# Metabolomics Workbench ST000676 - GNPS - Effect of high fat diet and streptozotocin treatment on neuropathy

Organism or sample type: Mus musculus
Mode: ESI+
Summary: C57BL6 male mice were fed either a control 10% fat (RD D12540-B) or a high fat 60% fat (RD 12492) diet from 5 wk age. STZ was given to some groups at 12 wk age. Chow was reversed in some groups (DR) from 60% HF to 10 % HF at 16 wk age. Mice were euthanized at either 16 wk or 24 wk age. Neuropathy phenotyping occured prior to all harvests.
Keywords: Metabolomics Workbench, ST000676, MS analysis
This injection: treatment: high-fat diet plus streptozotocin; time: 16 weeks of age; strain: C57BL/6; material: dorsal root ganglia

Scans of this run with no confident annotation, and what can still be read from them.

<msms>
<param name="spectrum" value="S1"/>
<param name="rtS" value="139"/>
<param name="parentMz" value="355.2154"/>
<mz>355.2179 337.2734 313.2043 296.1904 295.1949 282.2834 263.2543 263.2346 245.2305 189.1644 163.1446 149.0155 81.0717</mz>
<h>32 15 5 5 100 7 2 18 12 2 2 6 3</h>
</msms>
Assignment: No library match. Candidate ion formulas, none certain: C17H31N4O2S+, score 0.08. Neutral losses: C2H4O2 to 295.1949.

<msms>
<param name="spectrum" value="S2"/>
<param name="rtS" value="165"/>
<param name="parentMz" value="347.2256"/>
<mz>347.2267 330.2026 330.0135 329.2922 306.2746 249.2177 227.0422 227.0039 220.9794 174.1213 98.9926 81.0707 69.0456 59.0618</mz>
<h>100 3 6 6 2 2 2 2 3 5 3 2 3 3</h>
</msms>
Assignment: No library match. No confident formula. By mass alone: 81.0707 C6H9+, 69.0456 C3H5N2+.

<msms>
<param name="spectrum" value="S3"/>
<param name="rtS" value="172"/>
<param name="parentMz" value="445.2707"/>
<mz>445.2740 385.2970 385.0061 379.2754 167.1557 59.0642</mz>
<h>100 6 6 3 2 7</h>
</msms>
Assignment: Ion formula probably C25H42KO4+. Another ion of the same compound would help confirm this.

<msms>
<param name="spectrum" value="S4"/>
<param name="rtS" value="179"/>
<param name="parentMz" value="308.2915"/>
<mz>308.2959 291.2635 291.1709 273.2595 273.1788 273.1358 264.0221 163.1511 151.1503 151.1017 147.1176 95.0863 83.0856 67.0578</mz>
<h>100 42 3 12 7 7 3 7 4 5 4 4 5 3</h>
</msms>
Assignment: Ion formula probably C20H38NO+. A better scan would help confirm this.

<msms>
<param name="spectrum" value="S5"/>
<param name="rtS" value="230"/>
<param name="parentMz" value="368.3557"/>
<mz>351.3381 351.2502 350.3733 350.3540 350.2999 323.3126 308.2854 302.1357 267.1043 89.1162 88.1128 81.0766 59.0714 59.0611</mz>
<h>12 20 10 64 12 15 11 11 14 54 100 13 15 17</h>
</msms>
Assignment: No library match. No confident formula. By mass alone: 88.1128 C5H14N+, 59.0611 C2H7N2+.

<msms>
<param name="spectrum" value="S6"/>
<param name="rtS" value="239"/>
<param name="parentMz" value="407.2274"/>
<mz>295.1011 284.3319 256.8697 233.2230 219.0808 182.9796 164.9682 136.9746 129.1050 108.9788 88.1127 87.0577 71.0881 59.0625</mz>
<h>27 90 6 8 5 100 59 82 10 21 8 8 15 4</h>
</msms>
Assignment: Ion formula probably C20H39O4S2+.

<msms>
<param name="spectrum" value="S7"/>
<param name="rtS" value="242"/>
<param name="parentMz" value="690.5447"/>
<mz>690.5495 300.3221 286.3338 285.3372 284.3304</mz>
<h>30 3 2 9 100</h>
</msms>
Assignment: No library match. Candidate ion formulas, none certain: C45H72NO4+, score 0.11.

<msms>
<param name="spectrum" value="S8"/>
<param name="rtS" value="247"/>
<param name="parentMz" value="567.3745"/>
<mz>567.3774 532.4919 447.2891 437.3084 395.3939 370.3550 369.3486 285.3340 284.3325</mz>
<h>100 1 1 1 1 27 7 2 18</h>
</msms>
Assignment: Ion formula probably C29H56N2NaO5S+. Another ion of the same compound would help confirm this. Confidence 0.61.
Assigned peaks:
284.3325 C19H42N+
567.3774 C29H56N2NaO5S+ (precursor)

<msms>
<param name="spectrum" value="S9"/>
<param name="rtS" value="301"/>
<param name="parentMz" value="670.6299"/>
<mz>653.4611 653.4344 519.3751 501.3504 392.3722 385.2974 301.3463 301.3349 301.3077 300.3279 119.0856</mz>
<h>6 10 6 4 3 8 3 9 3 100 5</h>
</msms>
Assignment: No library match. Candidate ion formulas, none certain: C41H84NO5+, score 0.42.

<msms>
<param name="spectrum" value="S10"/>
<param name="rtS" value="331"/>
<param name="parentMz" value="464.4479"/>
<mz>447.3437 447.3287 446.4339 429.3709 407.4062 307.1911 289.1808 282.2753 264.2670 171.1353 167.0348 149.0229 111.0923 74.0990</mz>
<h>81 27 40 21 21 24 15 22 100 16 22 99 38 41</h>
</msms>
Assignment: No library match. No confident formula. By mass alone: 111.0923 C6H11N2+.

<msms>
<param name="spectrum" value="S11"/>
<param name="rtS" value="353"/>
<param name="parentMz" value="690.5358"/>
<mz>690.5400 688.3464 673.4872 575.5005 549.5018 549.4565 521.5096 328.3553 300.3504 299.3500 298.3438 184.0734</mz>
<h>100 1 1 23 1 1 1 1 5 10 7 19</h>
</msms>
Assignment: Tentatively the lipid PC O-30:1 (C38H76NO7P, [M+H]+). A better scan would help confirm this. Confidence 0.67.
Assigned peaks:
184.0734 C5H15NO4P+
328.3553 C21H46NO+
549.5018 C32H70O4P+
575.5005 C37H67O4+
690.5400 C38H77NO7P+ (precursor)

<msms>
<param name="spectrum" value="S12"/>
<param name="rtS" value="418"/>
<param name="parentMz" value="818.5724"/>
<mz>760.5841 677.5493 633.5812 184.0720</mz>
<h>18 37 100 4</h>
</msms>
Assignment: Ion formula probably C47H81NO8P+. A better scan would help confirm this. Confidence 0.51.
Assigned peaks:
184.0720 C5H15NO4P+
633.5812 C41H77O4+
677.5493 C45H73O4+

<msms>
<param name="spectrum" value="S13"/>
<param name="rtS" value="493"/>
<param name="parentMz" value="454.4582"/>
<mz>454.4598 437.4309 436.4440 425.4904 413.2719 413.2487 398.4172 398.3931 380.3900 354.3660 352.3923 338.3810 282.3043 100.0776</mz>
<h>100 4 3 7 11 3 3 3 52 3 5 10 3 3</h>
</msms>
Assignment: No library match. Candidate ion formulas, none certain: C29H60NO2+, score 0.65. If right, neutral C29H59NO2, [M+H]+. If C29H60NO2+: fragment formulas: 380.3900 C25H50NO+, 352.3923 C24H50N+.

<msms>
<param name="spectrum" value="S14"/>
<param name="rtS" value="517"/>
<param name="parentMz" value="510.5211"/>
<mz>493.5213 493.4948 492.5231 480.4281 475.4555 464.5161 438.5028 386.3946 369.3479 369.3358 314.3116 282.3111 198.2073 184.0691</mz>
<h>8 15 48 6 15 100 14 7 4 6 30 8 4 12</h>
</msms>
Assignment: Ion formula probably C33H68NO2+. Confidence 0.58.
Assigned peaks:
438.5028 C30H64N+ (C3H4O2 lost)
464.5161 C32H66N+ (CH2O2 lost)
493.4948 C33H65O2+ (NH3 lost)

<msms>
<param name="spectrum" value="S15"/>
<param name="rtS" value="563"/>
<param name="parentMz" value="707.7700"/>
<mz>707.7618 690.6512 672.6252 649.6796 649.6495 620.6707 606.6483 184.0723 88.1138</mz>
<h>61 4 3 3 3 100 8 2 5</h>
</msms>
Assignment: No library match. Candidate ion formulas, none certain: C47H99N2O+, score 0.08.
